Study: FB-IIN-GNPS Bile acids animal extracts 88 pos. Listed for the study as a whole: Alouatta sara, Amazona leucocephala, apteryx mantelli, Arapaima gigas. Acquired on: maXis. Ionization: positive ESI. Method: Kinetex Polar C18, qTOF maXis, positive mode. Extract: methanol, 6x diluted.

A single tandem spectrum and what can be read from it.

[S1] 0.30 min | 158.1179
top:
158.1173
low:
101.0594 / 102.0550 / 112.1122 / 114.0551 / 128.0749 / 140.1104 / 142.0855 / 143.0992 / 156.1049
Ion formula probably C8H16NO2+.
Peak assignments: 158.1173: C8H16NO2+ precursor; 142.0855: C7H12NO2+ loss of CH4; 114.0551: C5H8NO2+ loss of C3H8; 112.1122: C7H14N+ loss of CH2O2; 102.0550: C4H8NO2+ loss of C4H8; 101.0594: C5H9O2+ loss of C3H7N
